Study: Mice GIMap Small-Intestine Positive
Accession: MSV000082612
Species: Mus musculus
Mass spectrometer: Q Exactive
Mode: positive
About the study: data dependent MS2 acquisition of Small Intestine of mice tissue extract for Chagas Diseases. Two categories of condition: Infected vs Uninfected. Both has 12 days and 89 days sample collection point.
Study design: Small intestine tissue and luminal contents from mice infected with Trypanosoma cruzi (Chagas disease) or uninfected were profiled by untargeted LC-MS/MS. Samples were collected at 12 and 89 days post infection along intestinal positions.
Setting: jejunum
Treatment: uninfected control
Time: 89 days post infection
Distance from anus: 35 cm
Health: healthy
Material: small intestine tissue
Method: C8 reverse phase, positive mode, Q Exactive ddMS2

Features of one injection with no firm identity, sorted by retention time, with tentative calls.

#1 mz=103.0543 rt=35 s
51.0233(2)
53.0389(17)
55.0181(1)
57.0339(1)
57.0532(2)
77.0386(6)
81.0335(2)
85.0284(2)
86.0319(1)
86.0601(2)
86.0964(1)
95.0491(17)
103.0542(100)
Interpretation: Ion formula C8H7+; adduct and structure open.

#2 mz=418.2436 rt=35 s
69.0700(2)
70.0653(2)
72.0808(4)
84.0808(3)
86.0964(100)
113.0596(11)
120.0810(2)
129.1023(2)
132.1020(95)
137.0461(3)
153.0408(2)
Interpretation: Best ion formula, uncertain: C20H36NO8+.

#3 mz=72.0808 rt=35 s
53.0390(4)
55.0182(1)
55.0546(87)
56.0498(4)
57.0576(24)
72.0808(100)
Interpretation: Mass differences fit NH3 to 55.0546. Ion formula C4H10N+; adduct and structure open. Possibly formed in the source.

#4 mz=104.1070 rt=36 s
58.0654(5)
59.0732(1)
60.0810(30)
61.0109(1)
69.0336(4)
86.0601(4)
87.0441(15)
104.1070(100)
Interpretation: Mass differences fit C2H6O to 58.0654. Fragments: 60.0810 C3H10N+, 58.0654 C3H8N+. Tentatively Choline, C[N+](C)(C)CCO or a related isomer (C5H14NO, [M]+). Likely class: Organonitrogen compounds.
Possible structures for C5H14NO [M]+ (probability): Choline, C[N+](C)(C)CCO 0.46; something else 0.54

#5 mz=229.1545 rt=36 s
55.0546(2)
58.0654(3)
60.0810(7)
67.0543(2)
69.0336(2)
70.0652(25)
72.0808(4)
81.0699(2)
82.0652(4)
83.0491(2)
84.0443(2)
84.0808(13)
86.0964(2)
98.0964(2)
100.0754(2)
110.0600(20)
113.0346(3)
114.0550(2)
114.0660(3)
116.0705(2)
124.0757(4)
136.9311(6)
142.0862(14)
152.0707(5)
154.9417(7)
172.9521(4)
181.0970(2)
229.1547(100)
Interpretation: Ion C11H21N2O3+, likely [M+H]+ of C11H20N2O3; structure open.

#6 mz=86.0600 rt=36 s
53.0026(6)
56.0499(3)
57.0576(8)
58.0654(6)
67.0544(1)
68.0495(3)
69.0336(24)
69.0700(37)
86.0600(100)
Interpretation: Mass differences fit NH3 to 69.0336, CO to 58.0654. Assigned ions: 69.0336 C4H5O+, 58.0654 C3H8N+. Ion C4H8NO+, likely [M+H]+ of C4H7NO; structure open.

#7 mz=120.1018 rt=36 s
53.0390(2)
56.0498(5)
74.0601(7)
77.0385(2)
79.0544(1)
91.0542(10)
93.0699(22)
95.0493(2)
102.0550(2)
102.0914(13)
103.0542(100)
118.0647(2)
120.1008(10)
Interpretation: Mass differences fit H2O to 102.0914. Ion formula C5H14NO2+; adduct and structure open. A better scan would help confirm this.

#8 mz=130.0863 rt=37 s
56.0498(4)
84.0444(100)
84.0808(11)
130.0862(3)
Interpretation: Mass differences fit CH2O2 to 84.0808, C2H6O to 84.0444. [M+H]+ of C6H11NO2; best candidate, uncertain: Pipecolic acid, O=C(O)C1CCCCN1. Likely class: Carboxylic acids and derivatives.
Possible structures for C6H11NO2 [M+H]+ (probability): Pipecolic acid, O=C(O)C1CCCCN1 0.65; something else 0.35

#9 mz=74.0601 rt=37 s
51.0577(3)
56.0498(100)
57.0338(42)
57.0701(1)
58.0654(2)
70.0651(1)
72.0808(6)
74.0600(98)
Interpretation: Mass differences fit NH3 to 57.0338, H2O to 56.0498. Peaks explained: 57.0338 C3H5O+, 56.0498 C3H6N+. [M+H]+ of C3H7NO; best candidate, uncertain: Aminoacetone, CC(=O)CN.
Possible structures for C3H7NO [M+H]+ (probability): Aminoacetone, CC(=O)CN 0.52; something else 0.48

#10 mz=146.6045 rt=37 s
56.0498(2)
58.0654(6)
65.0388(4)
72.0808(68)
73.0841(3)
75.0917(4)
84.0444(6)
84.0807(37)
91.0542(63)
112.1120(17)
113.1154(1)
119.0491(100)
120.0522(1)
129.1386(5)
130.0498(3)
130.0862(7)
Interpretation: No confident formula. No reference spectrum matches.

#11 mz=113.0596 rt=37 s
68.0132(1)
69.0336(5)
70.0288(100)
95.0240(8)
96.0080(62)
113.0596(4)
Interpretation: Ion formula C6H9O2+; adduct and structure open. A better scan would help confirm this.

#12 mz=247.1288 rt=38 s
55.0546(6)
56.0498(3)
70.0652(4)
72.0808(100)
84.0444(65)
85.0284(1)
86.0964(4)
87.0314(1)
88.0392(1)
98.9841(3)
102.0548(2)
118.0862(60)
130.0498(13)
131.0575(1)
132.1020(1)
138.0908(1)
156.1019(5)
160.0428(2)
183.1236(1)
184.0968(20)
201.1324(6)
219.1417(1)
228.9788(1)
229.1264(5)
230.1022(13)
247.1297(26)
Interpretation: Mass differences fit NH3 to 230.1022, C5H7NO3 to 118.0862. Fragments: 184.0968 C9H14NO3+, 118.0862 C5H12NO2+, 84.0444 C4H6NO+, 72.0808 C4H10N+. Likely gamma-glutamylvaline, CC(C)C(NC(=O)CCC(N)C(=O)O)C(=O)O (C10H18N2O5, [M+H]+). Likely class: Carboxylic acids and derivatives.
Possible structures for C10H18N2O5 [M+H]+ (probability): gamma-glutamylvaline, CC(C)C(NC(=O)CCC(N)C(=O)O)C(=O)O 0.71; 2-amino-5-[[(1S)-1-carboxybutyl]amino]-5-oxopentanoic acid, CCCC(NC(=O)CCC(N)C(=O)O)C(=O)O 0.04; something else 0.25

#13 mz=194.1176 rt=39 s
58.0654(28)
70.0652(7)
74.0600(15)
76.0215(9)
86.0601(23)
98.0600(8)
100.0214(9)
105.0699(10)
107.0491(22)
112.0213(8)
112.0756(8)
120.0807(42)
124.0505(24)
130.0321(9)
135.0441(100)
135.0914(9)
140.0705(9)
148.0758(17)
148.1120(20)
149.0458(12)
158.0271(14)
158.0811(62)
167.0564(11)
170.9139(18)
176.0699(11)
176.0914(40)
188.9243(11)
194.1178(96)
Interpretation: Mass differences fit CH2O2 to 148.1120, C2H6O to 148.0758, C3H9N to 135.0441. Ion C11H16NO2+, likely [M+H]+ of C11H15NO2; structure open.

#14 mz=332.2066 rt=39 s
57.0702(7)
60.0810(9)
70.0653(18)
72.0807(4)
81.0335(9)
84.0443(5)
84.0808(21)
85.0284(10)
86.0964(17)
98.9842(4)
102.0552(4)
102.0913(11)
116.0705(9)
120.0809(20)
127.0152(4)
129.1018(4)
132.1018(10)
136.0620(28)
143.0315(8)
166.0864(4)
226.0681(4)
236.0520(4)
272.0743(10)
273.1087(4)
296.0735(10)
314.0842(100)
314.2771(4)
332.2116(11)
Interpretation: Best ion formula, uncertain: C16H30NO6+. A better scan would help confirm this.

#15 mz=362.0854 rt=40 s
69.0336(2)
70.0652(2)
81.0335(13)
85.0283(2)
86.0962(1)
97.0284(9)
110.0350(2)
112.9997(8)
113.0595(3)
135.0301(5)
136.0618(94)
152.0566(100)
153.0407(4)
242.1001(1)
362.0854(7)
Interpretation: Best ion formula, uncertain: C11H17N5O7P+. Likely class: Purine nucleotides.
Possible structures for C11H16N5O7P [M+H]+ (probability): COP(=O)(O)OC1C(CO)OC(n2cnc3c(N)ncnc32)C1O 0.30; COP(=O)(O)OCC1OC(n2cnc3c(N)ncnc32)C(O)C1O 0.03; something else 0.67

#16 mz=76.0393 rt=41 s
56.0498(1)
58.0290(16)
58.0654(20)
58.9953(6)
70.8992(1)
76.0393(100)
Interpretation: Mass differences fit H2O to 58.0290. Ion formula C2H6NO2+; adduct and structure open. Possibly formed in the source.

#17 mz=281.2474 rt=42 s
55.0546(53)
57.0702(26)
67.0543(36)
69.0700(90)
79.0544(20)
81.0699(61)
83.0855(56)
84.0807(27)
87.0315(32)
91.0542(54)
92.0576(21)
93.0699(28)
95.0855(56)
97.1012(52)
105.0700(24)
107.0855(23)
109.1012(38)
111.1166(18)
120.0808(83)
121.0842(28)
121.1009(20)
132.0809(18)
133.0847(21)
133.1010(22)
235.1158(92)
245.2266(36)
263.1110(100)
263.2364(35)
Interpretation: Mass differences fit H2O to 263.2364, 2 H2O to 245.2266. Low-mass fragments fit 95.0855 C7H11+, 81.0699 C6H9+, 69.0700 C5H9+. No confident formula. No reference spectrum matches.

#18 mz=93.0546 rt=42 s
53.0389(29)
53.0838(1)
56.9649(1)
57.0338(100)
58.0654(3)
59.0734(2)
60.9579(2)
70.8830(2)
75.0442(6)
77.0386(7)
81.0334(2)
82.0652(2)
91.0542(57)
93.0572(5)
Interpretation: Mass differences fit 2 H2O to 57.0338. Peaks explained: 75.0442 C3H7O2+, 57.0338 C3H5O+. Likely Glycerol, OCC(O)CO (C3H8O3, [M+H]+). Likely class: Organooxygen compounds.
Possible structures for C3H8O3 [M+H]+ (probability): Glycerol, OCC(O)CO 0.75; something else 0.25

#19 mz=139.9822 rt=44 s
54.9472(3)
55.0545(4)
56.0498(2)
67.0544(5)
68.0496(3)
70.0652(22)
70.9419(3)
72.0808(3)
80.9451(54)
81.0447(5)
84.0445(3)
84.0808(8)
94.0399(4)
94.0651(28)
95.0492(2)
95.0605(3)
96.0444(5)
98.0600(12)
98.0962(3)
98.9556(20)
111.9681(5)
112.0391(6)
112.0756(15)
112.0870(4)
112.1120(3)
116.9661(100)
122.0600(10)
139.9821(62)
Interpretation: Reads as inorganic or metal-containing ion.
